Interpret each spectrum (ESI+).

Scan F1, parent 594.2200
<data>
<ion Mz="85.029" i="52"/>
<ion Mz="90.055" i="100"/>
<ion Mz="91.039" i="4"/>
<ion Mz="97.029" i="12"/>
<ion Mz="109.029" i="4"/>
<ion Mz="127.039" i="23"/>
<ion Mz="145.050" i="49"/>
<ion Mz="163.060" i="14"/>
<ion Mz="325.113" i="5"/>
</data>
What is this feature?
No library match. Tentative formulas, best first: C28H36NO13+ (90% of fragment height). By mass alone: 145.050 C6H9O4+, 127.039 C6H7O3+, 97.029 C5H5O2+, 90.055 C3H8NO2+, 85.029 C4H5O2+. tR 0.3 min.

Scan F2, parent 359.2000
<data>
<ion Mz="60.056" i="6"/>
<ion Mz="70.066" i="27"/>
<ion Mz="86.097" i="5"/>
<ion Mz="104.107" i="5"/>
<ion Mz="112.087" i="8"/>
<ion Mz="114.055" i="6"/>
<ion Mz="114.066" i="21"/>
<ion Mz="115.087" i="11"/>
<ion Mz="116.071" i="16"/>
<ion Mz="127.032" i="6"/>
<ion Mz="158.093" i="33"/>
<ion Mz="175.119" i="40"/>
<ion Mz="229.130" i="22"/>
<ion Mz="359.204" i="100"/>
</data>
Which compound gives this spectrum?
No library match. No formula scored well. By mass alone: 158.093 C6H12N3O2+, 116.071 C5H10NO2+, 115.087 C5H11N2O+, 114.066 C4H8N3O+, 114.055 C5H8NO2+, 112.087 C5H10N3+, 104.107 C5H14NO+, 86.097 C5H12N+, 70.066 C4H8N+. tR 0.4 min.

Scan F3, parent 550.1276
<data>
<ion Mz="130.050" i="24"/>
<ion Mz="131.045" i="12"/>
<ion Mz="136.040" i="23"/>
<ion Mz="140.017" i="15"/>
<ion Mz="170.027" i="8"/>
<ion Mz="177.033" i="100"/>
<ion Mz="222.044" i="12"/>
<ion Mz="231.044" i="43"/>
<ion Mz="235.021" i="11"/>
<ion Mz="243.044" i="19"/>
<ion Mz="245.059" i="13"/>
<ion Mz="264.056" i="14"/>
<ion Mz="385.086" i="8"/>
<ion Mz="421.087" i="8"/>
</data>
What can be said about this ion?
Likely formula C19H27N5O10S2 ([M+H]+, ion C19H28N5O10S2+). Likely class: Carboxylic acids and derivatives. tR 0.5 min.
Peak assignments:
  130.050 C5H8NO3+
  131.045 C4H7N2O3+
  136.040 C7H6NO2+
  140.017 C6H6NOS+
  170.027 C7H8NO2S+
  385.086 C11H21N4O7S2+

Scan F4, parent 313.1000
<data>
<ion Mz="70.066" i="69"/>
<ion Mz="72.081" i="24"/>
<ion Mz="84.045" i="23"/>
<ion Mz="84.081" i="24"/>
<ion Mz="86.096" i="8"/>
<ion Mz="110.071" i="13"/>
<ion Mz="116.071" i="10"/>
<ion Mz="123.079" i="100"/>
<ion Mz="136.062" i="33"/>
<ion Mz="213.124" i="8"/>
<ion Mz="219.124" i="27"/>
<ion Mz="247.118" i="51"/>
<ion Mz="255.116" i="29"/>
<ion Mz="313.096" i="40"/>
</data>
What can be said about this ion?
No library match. No formula scored well. By mass alone: 116.071 C5H10NO2+, 110.071 C5H8N3+, 86.096 C5H12N+, 84.081 C5H10N+, 84.045 C4H6NO+, 72.081 C4H10N+, 70.066 C4H8N+. tR 0.5 min.

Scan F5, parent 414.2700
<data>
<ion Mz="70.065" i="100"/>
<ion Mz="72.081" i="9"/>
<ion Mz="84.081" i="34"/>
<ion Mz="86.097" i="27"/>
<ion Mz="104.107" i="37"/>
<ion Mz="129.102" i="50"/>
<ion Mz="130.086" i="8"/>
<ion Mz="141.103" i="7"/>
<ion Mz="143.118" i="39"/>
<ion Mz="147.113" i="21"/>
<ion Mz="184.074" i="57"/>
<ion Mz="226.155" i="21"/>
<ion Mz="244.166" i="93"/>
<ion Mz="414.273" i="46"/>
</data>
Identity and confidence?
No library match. No formula scored well. By mass alone: 147.113 C6H15N2O2+, 143.118 C7H15N2O+, 141.103 C7H13N2O+, 129.102 C6H13N2O+, 104.107 C5H14NO+, 86.097 C5H12N+, 84.081 C5H10N+, 72.081 C4H10N+, 70.065 C4H8N+. tR 0.5 min.

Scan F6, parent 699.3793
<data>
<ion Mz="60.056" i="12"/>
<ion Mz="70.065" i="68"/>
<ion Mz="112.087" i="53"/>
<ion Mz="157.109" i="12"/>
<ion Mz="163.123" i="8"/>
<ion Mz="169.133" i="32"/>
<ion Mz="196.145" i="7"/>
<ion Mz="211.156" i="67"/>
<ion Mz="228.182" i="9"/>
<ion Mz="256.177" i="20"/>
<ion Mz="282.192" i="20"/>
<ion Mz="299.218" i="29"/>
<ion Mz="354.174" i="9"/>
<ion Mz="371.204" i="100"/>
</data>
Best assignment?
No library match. No formula scored well. By mass alone: 163.123 C10H15N2+, 112.087 C5H10N3+, 70.065 C4H8N+. tR 0.6 min.

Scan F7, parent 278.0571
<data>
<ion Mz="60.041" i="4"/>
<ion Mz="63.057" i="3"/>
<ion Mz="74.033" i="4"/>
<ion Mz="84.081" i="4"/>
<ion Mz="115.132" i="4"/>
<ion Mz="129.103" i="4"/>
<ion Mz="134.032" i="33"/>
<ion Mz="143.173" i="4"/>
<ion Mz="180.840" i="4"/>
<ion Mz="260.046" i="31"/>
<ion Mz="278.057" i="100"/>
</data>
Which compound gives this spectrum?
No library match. Tentative formulas, best first: C10H13N3NaO3S+ (57% of fragment height). Losses from the precursor: H2O to 260.046. tR 0.7 min.

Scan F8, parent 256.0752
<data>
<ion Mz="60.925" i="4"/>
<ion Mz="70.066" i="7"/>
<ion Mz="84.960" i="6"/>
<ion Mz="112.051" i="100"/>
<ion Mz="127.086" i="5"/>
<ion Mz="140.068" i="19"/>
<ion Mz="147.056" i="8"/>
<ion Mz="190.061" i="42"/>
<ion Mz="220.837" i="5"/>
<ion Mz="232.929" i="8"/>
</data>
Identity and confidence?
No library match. Tentative formulas, best first: C10H14N3O3S+ (63% of fragment height). Under C10H14N3O3S+: fragments: 190.061 C9H8N3O2+, 147.056 C8H7N2O+, 127.086 C6H11N2O+, 112.051 C4H6N3O+, 70.066 C4H8N+. tR 0.7 min.

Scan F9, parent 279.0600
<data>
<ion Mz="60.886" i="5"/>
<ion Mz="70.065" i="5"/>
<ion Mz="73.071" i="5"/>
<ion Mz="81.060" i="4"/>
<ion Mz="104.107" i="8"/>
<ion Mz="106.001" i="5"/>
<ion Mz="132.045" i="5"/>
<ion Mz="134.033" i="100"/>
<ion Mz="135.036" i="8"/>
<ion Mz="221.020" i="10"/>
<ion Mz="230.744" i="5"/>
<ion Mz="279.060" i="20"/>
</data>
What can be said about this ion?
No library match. Tentative formulas, best first: C12H11N2O6+ (58% of fragment height). tR 0.8 min.

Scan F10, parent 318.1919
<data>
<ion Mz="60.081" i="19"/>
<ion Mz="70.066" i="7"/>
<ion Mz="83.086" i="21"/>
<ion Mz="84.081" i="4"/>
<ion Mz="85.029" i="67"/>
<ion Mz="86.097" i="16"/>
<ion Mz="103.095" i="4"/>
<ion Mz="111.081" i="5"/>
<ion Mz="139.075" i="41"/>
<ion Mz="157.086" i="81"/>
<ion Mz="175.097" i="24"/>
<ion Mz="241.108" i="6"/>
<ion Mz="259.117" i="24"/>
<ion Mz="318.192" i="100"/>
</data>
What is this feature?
Tentatively the lipid CAR 8:1;O2 (C15H27NO6, [M+H]+). tR 2.2 min.
Peak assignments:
  60.081 C3H10N+
  70.066 C4H8N+
  83.086 C6H11+
  84.081 C5H10N+
  85.029 C4H5O2+
  86.097 C5H12N+
  111.081 C7H11O+
  139.075 C8H11O2+
  157.086 C8H13O3+
  175.097 C8H15O4+
  241.108 C12H17O5+ loss of C3H11NO
  318.192 precursor

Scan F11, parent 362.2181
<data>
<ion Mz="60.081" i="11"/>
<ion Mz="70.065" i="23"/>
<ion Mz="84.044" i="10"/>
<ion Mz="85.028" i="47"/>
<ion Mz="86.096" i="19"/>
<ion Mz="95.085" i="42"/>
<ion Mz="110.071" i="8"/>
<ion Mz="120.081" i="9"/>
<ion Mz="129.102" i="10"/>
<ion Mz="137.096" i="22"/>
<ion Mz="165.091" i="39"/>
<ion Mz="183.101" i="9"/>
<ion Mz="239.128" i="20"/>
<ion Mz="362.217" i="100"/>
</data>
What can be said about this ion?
Likely the lipid CAR 10:1;O3 (C17H31NO7, [M+H]+). tR 2.2 min.
Peak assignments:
  60.081 C3H10N+
  70.065 C4H8N+
  84.044 C4H6NO+
  85.028 C4H5O2+
  86.096 C5H12N+
  95.085 C7H11+
  120.081 C8H10N+
  137.096 C9H13O+
  165.091 C10H13O2+
  183.101 C10H15O3+
  362.217 precursor

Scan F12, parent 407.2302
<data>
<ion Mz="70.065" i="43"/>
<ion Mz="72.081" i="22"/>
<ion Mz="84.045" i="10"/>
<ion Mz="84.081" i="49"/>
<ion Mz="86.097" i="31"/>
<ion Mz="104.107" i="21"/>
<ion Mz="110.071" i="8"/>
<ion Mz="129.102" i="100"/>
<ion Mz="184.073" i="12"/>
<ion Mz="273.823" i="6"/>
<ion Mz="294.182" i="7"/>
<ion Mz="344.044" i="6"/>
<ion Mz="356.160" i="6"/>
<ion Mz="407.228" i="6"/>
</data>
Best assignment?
Tentative composition C20H31N4O5+. This spectrum alone may not be enough to confirm it. tR 2.4 min.
Peak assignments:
  70.065 C4H8N+
  72.081 C4H10N+
  84.045 C4H6NO+
  84.081 C5H10N+
  86.097 C5H12N+
  104.107 C5H14NO+
  110.071 C5H8N3+
  129.102 C6H13N2O+
  184.073 C9H12O4+•
  294.182 C15H24N3O3+
  407.228 precursor
Chance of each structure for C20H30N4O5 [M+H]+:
  Ile-Gln-Phe, CCC(C)C(N)C(=O)NC(CCC(N)=O)C(=O)NC(Cc1ccccc1)C(=O)O (19%)
  Leu-Gln-Phe, CC(C)CC(N)C(=O)NC(CCC(N)=O)C(=O)NC(Cc1ccccc1)C(=O)O (6%)
  other (75%)

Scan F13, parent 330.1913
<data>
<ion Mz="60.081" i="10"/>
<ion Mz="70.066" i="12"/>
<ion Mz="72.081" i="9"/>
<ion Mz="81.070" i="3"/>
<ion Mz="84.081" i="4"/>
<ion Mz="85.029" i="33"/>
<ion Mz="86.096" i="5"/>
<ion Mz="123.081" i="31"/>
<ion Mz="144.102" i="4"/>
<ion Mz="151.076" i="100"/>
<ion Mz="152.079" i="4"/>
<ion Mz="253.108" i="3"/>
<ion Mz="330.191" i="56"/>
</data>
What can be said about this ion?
Likely formula C16H27NO6 ([M+H]+, ion C16H28NO6+). Likely class: Fatty Acyls. tR 2.5 min.
Peak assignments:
  60.081 C3H10N+
  70.066 C4H8N+
  72.081 C4H10N+
  84.081 C5H10N+
  85.029 C4H5O2+
  86.096 C5H12N+
  123.081 C8H11O+
  151.076 C9H11O2+
  330.191 precursor

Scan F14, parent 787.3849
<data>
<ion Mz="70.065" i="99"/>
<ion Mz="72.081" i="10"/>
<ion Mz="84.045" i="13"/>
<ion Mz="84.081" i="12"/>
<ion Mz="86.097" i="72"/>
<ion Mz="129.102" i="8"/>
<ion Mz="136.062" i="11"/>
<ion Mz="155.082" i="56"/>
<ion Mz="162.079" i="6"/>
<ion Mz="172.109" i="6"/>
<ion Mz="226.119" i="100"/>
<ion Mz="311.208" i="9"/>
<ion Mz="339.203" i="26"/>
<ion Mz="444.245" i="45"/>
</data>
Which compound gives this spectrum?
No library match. No formula scored well. By mass alone: 155.082 C7H11N2O2+, 136.062 C5H6N5+, 129.102 C6H13N2O+, 86.097 C5H12N+, 84.081 C5H10N+, 84.045 C4H6NO+, 72.081 C4H10N+, 70.065 C4H8N+. tR 2.8 min.

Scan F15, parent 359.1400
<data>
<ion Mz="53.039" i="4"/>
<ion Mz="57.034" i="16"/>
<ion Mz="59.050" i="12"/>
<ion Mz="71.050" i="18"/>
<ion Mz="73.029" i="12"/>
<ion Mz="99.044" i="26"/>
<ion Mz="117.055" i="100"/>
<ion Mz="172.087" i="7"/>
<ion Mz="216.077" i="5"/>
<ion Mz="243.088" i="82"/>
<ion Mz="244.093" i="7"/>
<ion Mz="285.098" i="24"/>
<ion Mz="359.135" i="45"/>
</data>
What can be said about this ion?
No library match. No formula scored well. By mass alone: 172.087 C10H10N3+, 117.055 C5H9O3+, 99.044 C5H7O2+, 73.029 C3H5O2+, 71.050 C4H7O+, 59.050 C3H7O+, 57.034 C3H5O+. tR 2.9 min.

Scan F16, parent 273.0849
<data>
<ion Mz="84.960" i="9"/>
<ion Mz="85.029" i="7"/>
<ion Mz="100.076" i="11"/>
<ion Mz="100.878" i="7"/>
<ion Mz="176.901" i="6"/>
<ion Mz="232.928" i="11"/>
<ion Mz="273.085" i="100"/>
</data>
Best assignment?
Reads as inorganic or metal-containing ion. A better scan would help confirm this. tR 3.1 min.

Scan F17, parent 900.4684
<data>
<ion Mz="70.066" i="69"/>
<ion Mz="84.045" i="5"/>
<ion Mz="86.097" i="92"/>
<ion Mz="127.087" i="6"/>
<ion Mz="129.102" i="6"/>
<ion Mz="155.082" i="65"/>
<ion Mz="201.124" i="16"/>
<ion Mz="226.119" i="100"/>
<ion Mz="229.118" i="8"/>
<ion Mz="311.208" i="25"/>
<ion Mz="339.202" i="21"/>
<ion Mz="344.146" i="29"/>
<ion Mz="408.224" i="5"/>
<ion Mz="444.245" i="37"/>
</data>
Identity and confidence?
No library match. No formula scored well. By mass alone: 155.082 C7H11N2O2+, 129.102 C6H13N2O+, 127.087 C6H11N2O+, 86.097 C5H12N+, 84.045 C4H6NO+, 70.066 C4H8N+. tR 3.1 min.

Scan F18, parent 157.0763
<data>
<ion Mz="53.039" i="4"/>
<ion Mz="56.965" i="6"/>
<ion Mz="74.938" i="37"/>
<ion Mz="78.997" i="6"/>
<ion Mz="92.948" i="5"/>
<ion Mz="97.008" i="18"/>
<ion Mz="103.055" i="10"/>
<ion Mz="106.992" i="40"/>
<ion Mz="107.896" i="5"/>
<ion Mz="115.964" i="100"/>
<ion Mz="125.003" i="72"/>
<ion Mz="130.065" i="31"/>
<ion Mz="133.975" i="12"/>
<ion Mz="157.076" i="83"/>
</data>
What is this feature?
Tentative composition C10H9N2+. Some main peaks are unassigned, so the spectrum may be mixed. tR 3.2 min.

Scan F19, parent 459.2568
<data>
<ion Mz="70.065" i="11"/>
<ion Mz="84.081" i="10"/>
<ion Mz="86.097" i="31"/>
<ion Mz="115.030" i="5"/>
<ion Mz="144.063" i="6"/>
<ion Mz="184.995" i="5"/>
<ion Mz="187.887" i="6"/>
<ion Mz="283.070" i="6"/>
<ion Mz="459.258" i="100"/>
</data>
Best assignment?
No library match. No formula scored well. By mass alone: 86.097 C5H12N+, 84.081 C5H10N+, 70.065 C4H8N+. tR 3.3 min.

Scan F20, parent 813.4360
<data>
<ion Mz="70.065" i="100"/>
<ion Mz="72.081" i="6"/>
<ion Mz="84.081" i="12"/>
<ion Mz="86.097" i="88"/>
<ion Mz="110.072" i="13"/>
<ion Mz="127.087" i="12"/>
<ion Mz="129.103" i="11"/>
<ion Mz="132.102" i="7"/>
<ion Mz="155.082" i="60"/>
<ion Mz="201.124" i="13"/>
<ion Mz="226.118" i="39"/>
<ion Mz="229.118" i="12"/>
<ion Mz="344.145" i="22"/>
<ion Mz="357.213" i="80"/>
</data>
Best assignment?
Tentative composition C36H61N8O13+. tR 3.3 min.
Peak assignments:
  70.065 C4H8N+
  72.081 C4H10N+
  84.081 C5H10N+
  86.097 C5H12N+
  110.072 C5H8N3+
  127.087 C6H11N2O+
  129.103 C6H13N2O+
  132.102 C6H14NO2+
  155.082 C7H11N2O2+
  201.124 C9H17N2O3+
  226.118 C10H16N3O3+
  229.118 C10H17N2O4+

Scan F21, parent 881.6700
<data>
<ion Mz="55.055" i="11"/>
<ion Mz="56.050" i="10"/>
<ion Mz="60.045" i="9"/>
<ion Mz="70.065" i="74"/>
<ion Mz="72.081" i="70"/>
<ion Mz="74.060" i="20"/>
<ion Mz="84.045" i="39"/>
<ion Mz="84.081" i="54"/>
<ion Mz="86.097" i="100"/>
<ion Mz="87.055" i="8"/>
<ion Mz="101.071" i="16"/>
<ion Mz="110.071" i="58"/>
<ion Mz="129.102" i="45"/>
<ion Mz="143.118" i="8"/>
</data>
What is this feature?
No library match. No formula scored well. By mass alone: 143.118 C7H15N2O+, 129.102 C6H13N2O+, 110.071 C5H8N3+, 101.071 C4H9N2O+, 87.055 C3H7N2O+, 86.097 C5H12N+, 84.081 C5H10N+, 84.045 C4H6NO+, 74.060 C3H8NO+, 72.081 C4H10N+, 70.065 C4H8N+, 60.045 C2H6NO+, 56.050 C3H6N+, 55.055 C4H7+. tR 3.4 min.

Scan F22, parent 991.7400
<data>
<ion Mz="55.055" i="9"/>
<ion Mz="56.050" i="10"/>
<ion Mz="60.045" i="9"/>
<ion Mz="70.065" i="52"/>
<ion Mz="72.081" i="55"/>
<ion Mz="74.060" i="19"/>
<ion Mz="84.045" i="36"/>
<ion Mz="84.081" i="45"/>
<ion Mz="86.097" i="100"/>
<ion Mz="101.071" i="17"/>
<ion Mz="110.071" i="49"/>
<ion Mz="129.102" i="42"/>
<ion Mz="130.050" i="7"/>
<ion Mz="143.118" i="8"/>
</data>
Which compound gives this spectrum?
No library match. No formula scored well. By mass alone: 143.118 C7H15N2O+, 130.050 C5H8NO3+, 129.102 C6H13N2O+, 110.071 C5H8N3+, 101.071 C4H9N2O+, 86.097 C5H12N+, 84.081 C5H10N+, 84.045 C4H6NO+, 74.060 C3H8NO+, 72.081 C4H10N+, 70.065 C4H8N+, 60.045 C2H6NO+, 56.050 C3H6N+, 55.055 C4H7+. tR 3.4 min.

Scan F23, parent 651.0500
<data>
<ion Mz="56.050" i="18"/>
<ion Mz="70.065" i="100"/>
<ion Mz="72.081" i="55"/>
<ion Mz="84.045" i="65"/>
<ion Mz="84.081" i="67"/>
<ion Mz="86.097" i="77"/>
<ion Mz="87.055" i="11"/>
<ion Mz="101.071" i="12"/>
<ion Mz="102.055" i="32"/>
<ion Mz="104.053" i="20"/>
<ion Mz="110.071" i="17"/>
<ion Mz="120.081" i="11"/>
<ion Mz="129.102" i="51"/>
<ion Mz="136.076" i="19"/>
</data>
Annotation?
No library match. No formula scored well. By mass alone: 136.076 C8H10NO+, 129.102 C6H13N2O+, 120.081 C8H10N+, 110.071 C5H8N3+, 102.055 C4H8NO2+, 101.071 C4H9N2O+, 87.055 C3H7N2O+, 86.097 C5H12N+, 84.081 C5H10N+, 84.045 C4H6NO+, 72.081 C4H10N+, 70.065 C4H8N+, 56.050 C3H6N+. tR 3.6 min.

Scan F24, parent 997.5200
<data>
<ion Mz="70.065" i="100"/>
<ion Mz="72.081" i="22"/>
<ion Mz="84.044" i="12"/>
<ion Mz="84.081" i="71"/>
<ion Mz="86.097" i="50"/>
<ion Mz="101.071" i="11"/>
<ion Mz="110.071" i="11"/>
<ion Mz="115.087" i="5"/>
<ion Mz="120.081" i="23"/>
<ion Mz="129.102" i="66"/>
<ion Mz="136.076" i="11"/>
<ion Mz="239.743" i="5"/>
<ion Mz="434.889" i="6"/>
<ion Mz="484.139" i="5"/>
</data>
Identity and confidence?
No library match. No formula scored well. By mass alone: 136.076 C8H10NO+, 129.102 C6H13N2O+, 120.081 C8H10N+, 115.087 C5H11N2O+, 110.071 C5H8N3+, 101.071 C4H9N2O+, 86.097 C5H12N+, 84.081 C5H10N+, 84.044 C4H6NO+, 72.081 C4H10N+, 70.065 C4H8N+. tR 3.9 min.

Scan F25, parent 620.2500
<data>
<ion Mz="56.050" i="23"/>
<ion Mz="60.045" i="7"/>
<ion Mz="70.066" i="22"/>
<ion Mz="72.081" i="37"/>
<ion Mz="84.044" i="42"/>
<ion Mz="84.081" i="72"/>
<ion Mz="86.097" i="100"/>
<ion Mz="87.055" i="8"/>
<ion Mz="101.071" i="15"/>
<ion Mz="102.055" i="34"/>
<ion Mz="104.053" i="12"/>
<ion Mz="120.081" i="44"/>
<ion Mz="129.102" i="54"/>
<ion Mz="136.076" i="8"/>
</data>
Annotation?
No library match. No formula scored well. By mass alone: 136.076 C8H10NO+, 129.102 C6H13N2O+, 120.081 C8H10N+, 102.055 C4H8NO2+, 101.071 C4H9N2O+, 87.055 C3H7N2O+, 86.097 C5H12N+, 84.081 C5H10N+, 84.044 C4H6NO+, 72.081 C4H10N+, 70.066 C4H8N+, 60.045 C2H6NO+, 56.050 C3H6N+. tR 3.9 min.

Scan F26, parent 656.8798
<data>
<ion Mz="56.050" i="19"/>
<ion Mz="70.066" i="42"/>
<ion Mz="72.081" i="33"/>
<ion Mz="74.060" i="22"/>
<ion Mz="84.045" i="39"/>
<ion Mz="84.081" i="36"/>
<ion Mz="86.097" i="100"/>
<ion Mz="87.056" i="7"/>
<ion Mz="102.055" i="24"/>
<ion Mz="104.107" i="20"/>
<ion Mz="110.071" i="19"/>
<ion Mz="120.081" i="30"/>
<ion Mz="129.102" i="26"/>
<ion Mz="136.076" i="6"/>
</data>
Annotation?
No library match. No formula scored well. By mass alone: 136.076 C8H10NO+, 129.102 C6H13N2O+, 120.081 C8H10N+, 110.071 C5H8N3+, 104.107 C5H14NO+, 102.055 C4H8NO2+, 87.056 C3H7N2O+, 86.097 C5H12N+, 84.081 C5H10N+, 84.045 C4H6NO+, 74.060 C3H8NO+, 72.081 C4H10N+, 70.066 C4H8N+, 56.050 C3H6N+. tR 3.9 min.

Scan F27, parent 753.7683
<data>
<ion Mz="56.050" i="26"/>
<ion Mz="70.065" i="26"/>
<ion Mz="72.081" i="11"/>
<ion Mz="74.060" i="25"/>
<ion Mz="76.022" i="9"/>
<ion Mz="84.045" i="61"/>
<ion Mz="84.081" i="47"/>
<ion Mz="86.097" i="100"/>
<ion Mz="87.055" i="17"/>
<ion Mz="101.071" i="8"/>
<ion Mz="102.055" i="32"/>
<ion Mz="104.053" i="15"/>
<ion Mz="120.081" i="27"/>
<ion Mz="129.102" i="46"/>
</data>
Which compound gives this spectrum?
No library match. No formula scored well. By mass alone: 129.102 C6H13N2O+, 120.081 C8H10N+, 102.055 C4H8NO2+, 101.071 C4H9N2O+, 87.055 C3H7N2O+, 86.097 C5H12N+, 84.081 C5H10N+, 84.045 C4H6NO+, 74.060 C3H8NO+, 72.081 C4H10N+, 70.065 C4H8N+, 56.050 C3H6N+. tR 3.9 min.

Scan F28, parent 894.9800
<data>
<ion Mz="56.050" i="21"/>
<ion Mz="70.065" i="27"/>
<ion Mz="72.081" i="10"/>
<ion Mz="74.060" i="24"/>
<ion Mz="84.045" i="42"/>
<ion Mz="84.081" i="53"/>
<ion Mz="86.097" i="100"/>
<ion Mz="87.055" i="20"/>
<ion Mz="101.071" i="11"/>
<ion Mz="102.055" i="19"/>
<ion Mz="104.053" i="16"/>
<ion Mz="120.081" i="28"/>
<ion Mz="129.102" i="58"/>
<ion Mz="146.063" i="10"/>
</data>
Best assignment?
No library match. No formula scored well. By mass alone: 129.102 C6H13N2O+, 120.081 C8H10N+, 102.055 C4H8NO2+, 101.071 C4H9N2O+, 87.055 C3H7N2O+, 86.097 C5H12N+, 84.081 C5H10N+, 84.045 C4H6NO+, 74.060 C3H8NO+, 72.081 C4H10N+, 70.065 C4H8N+, 56.050 C3H6N+. tR 3.9 min.

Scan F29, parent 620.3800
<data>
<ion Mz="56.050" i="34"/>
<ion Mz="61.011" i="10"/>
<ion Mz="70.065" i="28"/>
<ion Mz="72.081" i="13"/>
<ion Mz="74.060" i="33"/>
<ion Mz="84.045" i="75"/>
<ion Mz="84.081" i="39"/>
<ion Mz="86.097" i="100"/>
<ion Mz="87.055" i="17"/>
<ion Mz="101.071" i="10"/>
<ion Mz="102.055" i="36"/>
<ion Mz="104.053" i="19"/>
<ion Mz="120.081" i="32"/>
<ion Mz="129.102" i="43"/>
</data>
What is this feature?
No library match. No formula scored well. By mass alone: 129.102 C6H13N2O+, 120.081 C8H10N+, 102.055 C4H8NO2+, 101.071 C4H9N2O+, 87.055 C3H7N2O+, 86.097 C5H12N+, 84.081 C5H10N+, 84.045 C4H6NO+, 74.060 C3H8NO+, 72.081 C4H10N+, 70.065 C4H8N+, 56.050 C3H6N+. tR 4.0 min.

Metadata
Sample origin: Mus musculus
Instrument: Q Exactive
Preparation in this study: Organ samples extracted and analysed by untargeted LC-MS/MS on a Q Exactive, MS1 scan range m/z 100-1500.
Sex: female
Project: ABX 3D Mouse Plates 22-28
